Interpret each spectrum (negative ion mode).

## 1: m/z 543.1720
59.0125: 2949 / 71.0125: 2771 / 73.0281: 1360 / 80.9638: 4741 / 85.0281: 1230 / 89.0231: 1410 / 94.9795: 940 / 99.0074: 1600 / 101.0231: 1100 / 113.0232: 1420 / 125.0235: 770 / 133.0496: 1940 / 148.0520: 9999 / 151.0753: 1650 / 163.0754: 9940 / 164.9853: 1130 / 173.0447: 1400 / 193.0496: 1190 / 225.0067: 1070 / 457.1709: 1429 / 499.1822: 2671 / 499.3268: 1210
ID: Precursor loses CO2 to 499.1822, C3H2O3 to 457.1709. CE 27.5.

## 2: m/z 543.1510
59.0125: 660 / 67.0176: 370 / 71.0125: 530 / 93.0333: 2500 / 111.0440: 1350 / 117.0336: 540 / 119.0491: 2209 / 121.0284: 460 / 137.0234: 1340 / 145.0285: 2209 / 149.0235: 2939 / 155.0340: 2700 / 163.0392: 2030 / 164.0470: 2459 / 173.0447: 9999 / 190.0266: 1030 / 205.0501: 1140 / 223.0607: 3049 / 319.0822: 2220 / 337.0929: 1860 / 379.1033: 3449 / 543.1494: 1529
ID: Ion formula C27H27O12-; adduct and structure open. CE 27.5.

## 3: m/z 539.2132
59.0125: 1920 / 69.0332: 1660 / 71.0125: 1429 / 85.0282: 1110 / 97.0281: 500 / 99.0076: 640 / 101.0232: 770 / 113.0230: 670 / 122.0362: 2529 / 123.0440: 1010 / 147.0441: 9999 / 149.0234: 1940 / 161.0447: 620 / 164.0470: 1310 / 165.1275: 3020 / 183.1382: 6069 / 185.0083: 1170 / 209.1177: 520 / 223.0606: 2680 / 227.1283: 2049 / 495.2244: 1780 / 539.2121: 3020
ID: Precursor loses CO2 to 495.2244. Fragments with one fitting formula: 122.0362 C5H4N3O-. CE 27.5.

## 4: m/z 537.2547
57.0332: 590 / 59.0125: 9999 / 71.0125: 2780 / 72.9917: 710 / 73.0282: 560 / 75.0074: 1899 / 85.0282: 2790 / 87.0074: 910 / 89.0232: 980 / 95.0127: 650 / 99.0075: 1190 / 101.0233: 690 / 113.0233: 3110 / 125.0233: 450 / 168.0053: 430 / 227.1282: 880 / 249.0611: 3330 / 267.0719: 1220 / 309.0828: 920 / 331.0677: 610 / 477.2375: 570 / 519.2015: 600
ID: Tentative composition C24H41O13-. The call may need more than this one scan. CE 27.5.

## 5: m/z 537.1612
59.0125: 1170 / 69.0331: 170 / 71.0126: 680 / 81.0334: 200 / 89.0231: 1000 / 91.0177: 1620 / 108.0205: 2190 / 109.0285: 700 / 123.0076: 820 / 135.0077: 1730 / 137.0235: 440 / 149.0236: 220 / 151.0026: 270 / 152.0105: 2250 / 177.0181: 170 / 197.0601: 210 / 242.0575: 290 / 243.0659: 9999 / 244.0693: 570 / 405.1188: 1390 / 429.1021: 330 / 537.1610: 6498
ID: Precursor loses C5H8O4 to 405.1188. Fragments with one fitting formula: 108.0205 C4H2N3O-. CE 27.5.

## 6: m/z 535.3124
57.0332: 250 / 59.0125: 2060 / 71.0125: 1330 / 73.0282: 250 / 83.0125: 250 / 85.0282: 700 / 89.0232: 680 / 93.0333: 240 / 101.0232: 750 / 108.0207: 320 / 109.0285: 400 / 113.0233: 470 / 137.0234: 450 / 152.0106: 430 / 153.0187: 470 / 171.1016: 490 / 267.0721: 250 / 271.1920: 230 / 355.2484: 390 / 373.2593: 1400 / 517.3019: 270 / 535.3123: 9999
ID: Precursor loses H2O to 517.3019, C6H10O5 to 373.2593, C6H12O6 to 355.2484. Fragments with one fitting formula: 108.0207 C4H2N3O-. CE 27.5.

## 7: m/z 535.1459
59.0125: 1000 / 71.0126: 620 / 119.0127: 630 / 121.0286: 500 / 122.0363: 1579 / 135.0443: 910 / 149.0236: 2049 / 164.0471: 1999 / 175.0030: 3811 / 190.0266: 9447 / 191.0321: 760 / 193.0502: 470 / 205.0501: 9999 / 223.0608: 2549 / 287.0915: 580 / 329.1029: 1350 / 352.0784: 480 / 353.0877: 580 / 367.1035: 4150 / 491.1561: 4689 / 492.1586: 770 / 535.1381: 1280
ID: Tentatively COc1cc(C(=O)O)ccc1OC1OC(COC(=O)C=Cc2cc(OC)c(O)c(OC)c2)C(O)C(O)C1O or a related isomer (C25H28O13, [M-H]-). CE 27.5.
Candidates for C25H28O13 [M-H]-, with the chance of each: COc1cc(C(=O)O)ccc1OC1OC(COC(=O)C=Cc2cc(OC)c(O)c(OC)c2)C(O)C(O)C1O (32%) | none of these (68%)
Peak assignments: 135.0443 = C8H7O2- | 149.0236 = C8H5O3- | 164.0471 = C9H8O3-• | 190.0266 = C10H6O4-• | 193.0502 = C10H9O4- | 205.0501 = C11H9O4- | 223.0608 = C11H11O5- | 329.1029 = C18H17O6- | 353.0877 = C16H17O9- | 367.1035 = C17H19O9- | 491.1561 = C24H27O11-

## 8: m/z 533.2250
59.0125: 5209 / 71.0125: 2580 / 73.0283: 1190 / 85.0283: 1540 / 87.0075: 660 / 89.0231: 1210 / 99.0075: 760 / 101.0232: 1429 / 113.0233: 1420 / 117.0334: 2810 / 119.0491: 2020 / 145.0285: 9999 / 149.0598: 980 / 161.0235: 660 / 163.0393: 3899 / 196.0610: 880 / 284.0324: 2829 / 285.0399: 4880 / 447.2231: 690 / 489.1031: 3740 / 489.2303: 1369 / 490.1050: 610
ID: Candidate ion formulas, none certain: C25H33N4O9- 0.10. CE 27.5.

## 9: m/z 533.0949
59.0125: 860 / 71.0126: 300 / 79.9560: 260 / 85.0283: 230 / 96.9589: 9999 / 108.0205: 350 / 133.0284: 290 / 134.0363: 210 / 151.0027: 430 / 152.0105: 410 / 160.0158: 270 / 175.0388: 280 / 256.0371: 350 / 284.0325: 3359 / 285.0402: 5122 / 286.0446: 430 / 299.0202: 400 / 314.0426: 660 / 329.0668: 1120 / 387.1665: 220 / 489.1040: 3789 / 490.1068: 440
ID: Ion C24H21O14-, likely [M-H]- of C24H22O14; structure open. CE 27.5.
Peak assignments: 284.0325 = C15H8O6-• | 285.0402 = C15H9O6- | 329.0668 = C17H13O7- | 489.1040 = C23H21O12-

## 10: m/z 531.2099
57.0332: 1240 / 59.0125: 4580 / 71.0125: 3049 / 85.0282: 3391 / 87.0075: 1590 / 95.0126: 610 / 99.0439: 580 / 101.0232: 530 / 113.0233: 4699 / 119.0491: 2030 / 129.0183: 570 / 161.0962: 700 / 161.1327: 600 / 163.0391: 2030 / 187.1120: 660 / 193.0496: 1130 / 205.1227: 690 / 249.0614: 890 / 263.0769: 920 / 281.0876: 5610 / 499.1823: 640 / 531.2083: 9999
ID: Candidate ion formulas, none certain: C25H31N4O9- 0.12. CE 27.5.

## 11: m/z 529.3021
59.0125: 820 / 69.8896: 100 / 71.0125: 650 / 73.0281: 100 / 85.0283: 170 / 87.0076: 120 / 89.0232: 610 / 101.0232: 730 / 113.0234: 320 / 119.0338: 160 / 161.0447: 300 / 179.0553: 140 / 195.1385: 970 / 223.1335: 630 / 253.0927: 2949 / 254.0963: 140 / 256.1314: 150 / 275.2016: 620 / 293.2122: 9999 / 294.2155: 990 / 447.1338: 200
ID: Tentatively the lipid MGMG 18:3;O (C27H46O10, [M-H]-). CE 27.5.
Peak assignments: 195.1385 = C12H19O2- | 223.1335 = C13H19O3- | 253.0927 = C9H17O8- | 275.2016 = C18H27O2- | 293.2122 = C18H29O3-

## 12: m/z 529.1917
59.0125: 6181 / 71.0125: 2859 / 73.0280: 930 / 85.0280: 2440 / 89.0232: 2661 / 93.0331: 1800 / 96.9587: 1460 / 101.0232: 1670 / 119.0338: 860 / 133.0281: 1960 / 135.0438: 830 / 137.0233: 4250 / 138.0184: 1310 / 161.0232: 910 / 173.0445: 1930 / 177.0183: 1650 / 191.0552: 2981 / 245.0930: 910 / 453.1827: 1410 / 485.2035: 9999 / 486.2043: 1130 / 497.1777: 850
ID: Precursor loses CO2 to 485.2035. Candidate ion formulas, none certain: C29H29N4O4S- 0.10. CE 27.5.

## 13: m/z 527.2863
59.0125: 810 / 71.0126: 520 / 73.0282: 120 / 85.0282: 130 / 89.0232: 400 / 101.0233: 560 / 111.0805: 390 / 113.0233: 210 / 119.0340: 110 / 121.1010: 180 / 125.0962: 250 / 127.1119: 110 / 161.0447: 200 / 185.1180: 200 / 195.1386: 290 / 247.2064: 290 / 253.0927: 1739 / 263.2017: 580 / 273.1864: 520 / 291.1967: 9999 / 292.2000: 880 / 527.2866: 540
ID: Ion C27H43O10-, likely [M-H]- of C27H44O10; structure open. Likely class: Fatty Acyls. CE 27.5.
Peak assignments: 253.0927 = C9H17O8- | 263.2017 = C17H27O2- | 273.1864 = C18H25O2- | 291.1967 = C18H27O3- | 527.2866 = precursor

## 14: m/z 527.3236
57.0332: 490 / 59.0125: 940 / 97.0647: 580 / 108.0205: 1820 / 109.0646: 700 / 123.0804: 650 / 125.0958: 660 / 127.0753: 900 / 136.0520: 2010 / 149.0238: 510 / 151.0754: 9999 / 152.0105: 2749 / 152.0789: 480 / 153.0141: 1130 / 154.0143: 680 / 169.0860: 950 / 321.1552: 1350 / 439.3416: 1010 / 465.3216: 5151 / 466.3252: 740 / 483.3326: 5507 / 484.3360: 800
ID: Fragments with one fitting formula: 154.0143 C6H4NO4-, 108.0205 C4H2N3O-. CE 27.5.

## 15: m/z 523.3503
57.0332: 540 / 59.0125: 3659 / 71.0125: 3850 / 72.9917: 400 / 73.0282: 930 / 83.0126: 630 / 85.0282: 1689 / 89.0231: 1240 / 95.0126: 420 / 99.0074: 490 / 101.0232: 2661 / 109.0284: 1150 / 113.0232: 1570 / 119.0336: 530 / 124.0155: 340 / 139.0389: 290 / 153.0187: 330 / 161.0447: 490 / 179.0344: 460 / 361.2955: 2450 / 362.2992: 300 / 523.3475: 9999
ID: Candidate ion formulas, none certain: C27H47N4O6- 0.09. CE 27.5.

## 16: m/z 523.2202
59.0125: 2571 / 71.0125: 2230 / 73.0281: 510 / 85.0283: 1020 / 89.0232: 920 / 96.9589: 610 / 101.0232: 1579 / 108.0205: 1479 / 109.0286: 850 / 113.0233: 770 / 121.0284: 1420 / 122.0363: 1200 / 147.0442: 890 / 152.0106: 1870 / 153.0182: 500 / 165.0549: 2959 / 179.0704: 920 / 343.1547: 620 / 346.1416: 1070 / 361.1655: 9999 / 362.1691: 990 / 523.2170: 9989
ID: Fragments with one fitting formula: 122.0363 C5H4N3O-, 108.0205 C4H2N3O-. CE 27.5.

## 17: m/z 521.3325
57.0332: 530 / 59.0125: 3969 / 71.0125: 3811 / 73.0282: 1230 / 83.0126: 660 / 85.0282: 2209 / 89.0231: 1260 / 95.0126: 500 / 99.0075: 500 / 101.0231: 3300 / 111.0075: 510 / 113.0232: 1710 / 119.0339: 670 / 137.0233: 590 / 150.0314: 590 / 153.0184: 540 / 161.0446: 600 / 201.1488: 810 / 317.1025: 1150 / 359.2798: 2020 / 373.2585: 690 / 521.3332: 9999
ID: Precursor loses C6H10O5 to 359.2798. Fragments with one fitting formula: 150.0314 C6H4N3O2-. CE 27.5.

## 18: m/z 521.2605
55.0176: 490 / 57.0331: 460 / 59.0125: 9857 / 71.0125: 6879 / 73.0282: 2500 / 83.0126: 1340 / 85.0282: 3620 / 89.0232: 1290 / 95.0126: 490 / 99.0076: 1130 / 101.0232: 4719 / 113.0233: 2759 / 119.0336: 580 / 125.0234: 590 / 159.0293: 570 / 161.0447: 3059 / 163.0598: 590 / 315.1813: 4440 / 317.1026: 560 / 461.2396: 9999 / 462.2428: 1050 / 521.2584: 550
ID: Tentative composition C24H41O12-. The call may need more than this one scan. CE 27.5.

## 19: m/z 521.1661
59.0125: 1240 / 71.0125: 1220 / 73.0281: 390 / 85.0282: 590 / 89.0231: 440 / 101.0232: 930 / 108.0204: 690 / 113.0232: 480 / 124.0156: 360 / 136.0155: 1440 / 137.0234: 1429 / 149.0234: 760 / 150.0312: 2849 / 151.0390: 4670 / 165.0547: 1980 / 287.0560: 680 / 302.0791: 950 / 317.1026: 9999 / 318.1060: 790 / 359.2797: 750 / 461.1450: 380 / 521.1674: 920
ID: Fragments with one fitting formula: 150.0312 C6H4N3O2-, 108.0204 C4H2N3O-. CE 27.5.

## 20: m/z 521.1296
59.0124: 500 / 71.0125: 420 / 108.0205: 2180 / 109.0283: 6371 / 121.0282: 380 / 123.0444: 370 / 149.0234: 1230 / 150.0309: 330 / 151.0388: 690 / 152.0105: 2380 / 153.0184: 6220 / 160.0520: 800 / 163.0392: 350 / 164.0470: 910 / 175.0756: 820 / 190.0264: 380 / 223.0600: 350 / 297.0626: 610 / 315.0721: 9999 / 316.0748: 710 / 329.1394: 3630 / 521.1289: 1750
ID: Ion C24H25O13-, likely [M-H]- of C24H26O13; structure open. CE 27.5.

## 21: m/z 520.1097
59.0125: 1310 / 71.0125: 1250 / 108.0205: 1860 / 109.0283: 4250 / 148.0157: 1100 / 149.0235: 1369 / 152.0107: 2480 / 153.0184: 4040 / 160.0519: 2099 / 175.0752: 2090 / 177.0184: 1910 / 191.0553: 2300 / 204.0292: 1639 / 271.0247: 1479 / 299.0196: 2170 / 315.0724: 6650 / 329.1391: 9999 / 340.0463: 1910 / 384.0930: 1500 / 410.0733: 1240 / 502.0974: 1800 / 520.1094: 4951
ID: Precursor loses C6H12O6 to 340.0463. Fragments with one fitting formula: 108.0205 C4H2N3O-. CE 27.5.

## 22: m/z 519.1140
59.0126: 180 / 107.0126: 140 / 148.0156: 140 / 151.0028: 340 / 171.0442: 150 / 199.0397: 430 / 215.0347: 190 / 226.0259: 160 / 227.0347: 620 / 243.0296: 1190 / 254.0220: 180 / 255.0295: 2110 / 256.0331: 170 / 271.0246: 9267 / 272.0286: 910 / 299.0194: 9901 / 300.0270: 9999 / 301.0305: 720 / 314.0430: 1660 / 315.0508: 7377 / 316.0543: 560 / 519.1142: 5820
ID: Tentatively COc1cc(-c2oc3cc(O)cc(O)c3c(=O)c2OC2OC(CO)C(O)C(OC(C)=O)C2O)ccc1O or a related isomer (C24H24O13, [M-H]-). Likely class: Flavonoids. CE 27.5.
Peak assignments: 199.0397 = C12H7O3- | 227.0347 = C13H7O4- | 243.0296 = C13H7O5- | 300.0270 = C15H8O7-• | 314.0430 = C16H10O7-• | 315.0508 = C16H11O7- | 519.1142 = precursor

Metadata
Species named by the depositors: Wisteria sinensis
Mass spectrometer: Q Exactive
Study: Reference metabolome of Wisteria sinensis, several tissues, redundant spectra removed
